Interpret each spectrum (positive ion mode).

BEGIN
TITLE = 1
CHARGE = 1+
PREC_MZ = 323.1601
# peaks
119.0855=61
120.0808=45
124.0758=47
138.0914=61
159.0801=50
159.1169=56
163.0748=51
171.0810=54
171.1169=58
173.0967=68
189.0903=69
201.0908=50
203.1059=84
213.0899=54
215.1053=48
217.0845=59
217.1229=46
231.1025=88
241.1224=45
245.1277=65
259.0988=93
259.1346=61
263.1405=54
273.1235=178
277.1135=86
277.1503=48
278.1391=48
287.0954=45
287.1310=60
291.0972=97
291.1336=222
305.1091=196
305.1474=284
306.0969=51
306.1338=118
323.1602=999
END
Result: Small ions: 171.1169 C13H15+, 159.1169 C12H15+, 138.0914 C8H12NO+, 124.0758 C7H10NO+, 120.0808 C8H10N+, 119.0855 C9H11+. Often a marker: 120.0808 (phenylalanine immonium); isomers are possible. Eluted at 218 s.

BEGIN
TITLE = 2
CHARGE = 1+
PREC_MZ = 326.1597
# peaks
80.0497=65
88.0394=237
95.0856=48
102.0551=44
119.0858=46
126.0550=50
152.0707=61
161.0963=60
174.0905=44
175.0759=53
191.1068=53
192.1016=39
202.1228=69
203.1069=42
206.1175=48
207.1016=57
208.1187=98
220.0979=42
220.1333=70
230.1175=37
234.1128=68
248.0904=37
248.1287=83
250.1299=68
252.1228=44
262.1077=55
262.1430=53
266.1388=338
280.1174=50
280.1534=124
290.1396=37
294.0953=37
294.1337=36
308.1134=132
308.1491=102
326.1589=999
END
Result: Small ions: 152.0707 C8H10NO2+, 126.0550 C6H8NO2+, 119.0858 C9H11+, 102.0551 C4H8NO2+, 95.0856 C7H11+, 88.0394 C3H6NO2+, 80.0497 C5H6N+. Eluted at 219 s.

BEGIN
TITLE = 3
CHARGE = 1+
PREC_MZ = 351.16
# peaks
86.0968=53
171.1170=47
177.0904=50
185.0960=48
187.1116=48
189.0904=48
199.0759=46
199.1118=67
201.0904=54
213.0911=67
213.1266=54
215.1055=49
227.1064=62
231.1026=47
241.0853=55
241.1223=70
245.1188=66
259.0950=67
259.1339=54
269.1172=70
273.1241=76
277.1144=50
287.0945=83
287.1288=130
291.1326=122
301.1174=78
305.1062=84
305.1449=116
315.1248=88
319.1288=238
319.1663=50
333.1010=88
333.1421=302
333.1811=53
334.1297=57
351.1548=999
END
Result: Small ions: 171.1170 C13H15+, 86.0968 C5H12N+. Often a marker: 86.0968 (leucine or isoleucine immonium); isomers are possible. Eluted at 221 s.

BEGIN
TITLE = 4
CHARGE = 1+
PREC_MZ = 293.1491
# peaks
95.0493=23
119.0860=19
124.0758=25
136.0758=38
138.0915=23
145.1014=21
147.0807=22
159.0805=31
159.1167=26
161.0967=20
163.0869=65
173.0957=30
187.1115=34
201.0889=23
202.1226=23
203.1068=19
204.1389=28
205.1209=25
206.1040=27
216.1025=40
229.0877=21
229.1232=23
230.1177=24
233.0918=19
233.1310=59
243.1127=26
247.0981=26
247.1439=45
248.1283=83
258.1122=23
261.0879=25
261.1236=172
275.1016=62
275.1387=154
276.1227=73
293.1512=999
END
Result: Small ions: 159.1167 C12H15+, 138.0915 C8H12NO+, 136.0758 C8H10NO+, 124.0758 C7H10NO+, 119.0860 C9H11+, 95.0493 C6H7O+. Often a marker: 136.0758 (tyrosine immonium); isomers are possible. Eluted at 221 s.

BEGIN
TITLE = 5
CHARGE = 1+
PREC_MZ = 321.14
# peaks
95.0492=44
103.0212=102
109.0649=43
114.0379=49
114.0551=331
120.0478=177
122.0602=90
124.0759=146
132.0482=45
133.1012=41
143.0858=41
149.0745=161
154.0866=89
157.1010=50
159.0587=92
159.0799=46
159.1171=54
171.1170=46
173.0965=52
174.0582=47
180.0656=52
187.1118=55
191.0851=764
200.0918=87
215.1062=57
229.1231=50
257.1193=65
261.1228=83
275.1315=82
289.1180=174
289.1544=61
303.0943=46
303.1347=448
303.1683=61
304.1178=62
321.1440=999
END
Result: Reads as calcium adduct ion (CaC11H27N3O3S+). Confidence 0.53. Eluted at 222 s.

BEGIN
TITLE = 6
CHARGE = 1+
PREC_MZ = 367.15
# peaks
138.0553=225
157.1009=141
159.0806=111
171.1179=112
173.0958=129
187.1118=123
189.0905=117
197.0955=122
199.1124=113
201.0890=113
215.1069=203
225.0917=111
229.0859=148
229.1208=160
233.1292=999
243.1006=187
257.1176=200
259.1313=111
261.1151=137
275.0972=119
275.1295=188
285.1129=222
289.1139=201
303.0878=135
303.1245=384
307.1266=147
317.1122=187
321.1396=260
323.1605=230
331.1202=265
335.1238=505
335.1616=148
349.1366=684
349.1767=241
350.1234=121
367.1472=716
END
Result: Small ions: 138.0553 C7H8NO2+. Eluted at 227 s.

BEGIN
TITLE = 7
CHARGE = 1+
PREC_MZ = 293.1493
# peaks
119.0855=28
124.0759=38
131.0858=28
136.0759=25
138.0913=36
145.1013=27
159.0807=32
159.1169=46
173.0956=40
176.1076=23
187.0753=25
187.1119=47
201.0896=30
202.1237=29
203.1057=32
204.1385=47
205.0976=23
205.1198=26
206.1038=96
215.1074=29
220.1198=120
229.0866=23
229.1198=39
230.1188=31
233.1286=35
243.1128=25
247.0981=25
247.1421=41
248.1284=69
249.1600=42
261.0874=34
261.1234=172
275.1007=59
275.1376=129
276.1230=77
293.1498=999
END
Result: Small ions: 159.1169 C12H15+, 138.0913 C8H12NO+, 136.0759 C8H10NO+, 131.0858 C10H11+, 124.0759 C7H10NO+, 119.0855 C9H11+. Eluted at 227 s.

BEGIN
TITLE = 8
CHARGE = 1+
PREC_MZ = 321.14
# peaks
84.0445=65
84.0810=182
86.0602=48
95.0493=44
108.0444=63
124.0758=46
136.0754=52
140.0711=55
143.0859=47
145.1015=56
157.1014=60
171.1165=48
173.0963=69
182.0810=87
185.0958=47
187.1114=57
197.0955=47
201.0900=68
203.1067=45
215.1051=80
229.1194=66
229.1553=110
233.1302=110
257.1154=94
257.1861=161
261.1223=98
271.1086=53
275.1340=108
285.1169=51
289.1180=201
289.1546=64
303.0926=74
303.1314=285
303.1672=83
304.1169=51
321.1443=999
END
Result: Small ions: 143.0859 C11H11+, 140.0711 C7H10NO2+, 124.0758 C7H10NO+, 108.0444 C6H6NO+, 95.0493 C6H7O+, 86.0602 C4H8NO+, 84.0810 C5H10N+, 84.0445 C4H6NO+. Often a marker: 84.0810 (lysine or pipecolate immonium), 84.0445 (glutamate or glutamine fragment); isomers are possible. Eluted at 228 s.

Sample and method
Source given for the study: environmental samples
Acquired on: Q Exactive
Study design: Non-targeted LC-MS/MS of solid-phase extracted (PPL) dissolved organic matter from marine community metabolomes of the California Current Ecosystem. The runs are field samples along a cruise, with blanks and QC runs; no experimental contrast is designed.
Sample metadata: latitude and longitude as deposited: 34.85 N, 121.45 W; material: seawater dissolved organic matter; extract: PPL solid-phase extraction, methanol elution; method: C18 reverse phase, positive ESI, Q Exactive
Study: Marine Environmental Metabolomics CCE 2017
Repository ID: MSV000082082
